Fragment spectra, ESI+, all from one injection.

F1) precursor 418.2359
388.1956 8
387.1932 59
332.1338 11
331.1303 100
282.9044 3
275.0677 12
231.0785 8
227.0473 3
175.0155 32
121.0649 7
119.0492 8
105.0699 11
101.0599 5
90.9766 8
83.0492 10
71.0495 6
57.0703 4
Mass differences fit CH5N to 387.1932. Low-mass fragments fit 121.0649 C8H9O+, 105.0699 C8H9+, 83.0492 C5H7O+, 71.0495 C4H7O+. Formula candidates: C20H37NO6P+ 0.40. Elutes at 5.5 min.

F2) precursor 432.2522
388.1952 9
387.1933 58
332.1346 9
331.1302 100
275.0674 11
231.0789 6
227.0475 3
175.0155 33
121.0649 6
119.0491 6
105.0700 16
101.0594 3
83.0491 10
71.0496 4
Low-mass fragments fit 121.0649 C8H9O+, 105.0700 C8H9+, 83.0491 C5H7O+. Elutes at 5.5 min.

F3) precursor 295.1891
295.1901 23 C17H27O4+ (precursor)
277.1785 6
239.1277 23 C13H19O4+ (loss of C4H8)
222.1211 5
221.1171 98 C13H17O3+ (loss of C4H10O)
203.1066 15
193.1215 27 C12H17O2+
179.1435 18 C12H19O+
179.1070 5 C11H15O2+
175.1116 29 C12H15O+
165.0548 7 C9H9O3+
161.0963 6 C11H13O+
158.9645 17
139.1121 25 C9H15O+
133.1012 7 C10H13+
123.0806 4
121.1012 6 C9H13+
119.0857 4 C9H11+
104.1072 27
101.0234 40 C4H5O3+
95.0854 5 C7H11+
90.9767 49
86.0965 6
85.0285 100 C4H5O2+
83.0857 16 C6H11+
80.9482 6
73.0288 5 C3H5O2+
57.0703 35 C4H9+
Likely formula C17H26O4 ([M+H]+, ion C17H27O4+). Elutes at 5.5 min.

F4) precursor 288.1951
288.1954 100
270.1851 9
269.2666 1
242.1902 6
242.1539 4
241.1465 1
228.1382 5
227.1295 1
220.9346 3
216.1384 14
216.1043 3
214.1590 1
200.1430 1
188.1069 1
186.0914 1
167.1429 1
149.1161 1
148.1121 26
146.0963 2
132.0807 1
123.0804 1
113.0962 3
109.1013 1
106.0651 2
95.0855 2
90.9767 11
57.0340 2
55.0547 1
Mass differences fit H2O to 270.1851, CH2O2 to 242.1902, C2H6O to 242.1539. Low-mass fragments fit 167.1429 C11H19O+, 148.1121 C10H14N+, 146.0963 C10H12N+, 132.0807 C9H10N+, 113.0962 C7H13O+, 106.0651 C7H8N+, 95.0855 C7H11+, 57.0340 C3H5O+. Elutes at 5.5 min.

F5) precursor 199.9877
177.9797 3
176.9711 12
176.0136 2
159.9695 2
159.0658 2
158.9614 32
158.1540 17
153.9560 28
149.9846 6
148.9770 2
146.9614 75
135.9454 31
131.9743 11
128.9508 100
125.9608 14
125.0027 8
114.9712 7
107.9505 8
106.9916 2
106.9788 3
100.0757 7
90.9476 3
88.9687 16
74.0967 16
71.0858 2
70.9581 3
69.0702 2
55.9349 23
Reads as inorganic or metal-containing ion. Elutes at 5.5 min.

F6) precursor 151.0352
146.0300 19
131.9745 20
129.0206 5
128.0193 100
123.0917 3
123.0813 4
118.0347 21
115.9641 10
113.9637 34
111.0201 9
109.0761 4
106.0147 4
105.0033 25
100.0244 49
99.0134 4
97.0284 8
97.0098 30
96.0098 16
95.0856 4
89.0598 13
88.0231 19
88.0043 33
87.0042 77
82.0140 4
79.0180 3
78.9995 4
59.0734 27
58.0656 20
Likely magnesium adduct ion: MgC5H7N2O2+. Elutes at 5.5 min.

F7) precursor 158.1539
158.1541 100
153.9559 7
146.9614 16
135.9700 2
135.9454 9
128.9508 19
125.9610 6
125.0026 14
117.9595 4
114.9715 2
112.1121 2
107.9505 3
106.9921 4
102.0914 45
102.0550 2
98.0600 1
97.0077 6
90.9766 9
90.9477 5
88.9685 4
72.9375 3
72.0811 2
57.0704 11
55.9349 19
Likely formula C9H19NO ([M+H]+, ion C9H20NO+). Elutes at 5.6 min.

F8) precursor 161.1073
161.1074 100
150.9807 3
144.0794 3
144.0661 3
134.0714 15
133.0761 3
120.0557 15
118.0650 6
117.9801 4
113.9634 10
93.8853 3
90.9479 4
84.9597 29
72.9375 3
Ion formula probably C10H13N2+. The call may need more than this one scan. Elutes at 5.6 min.
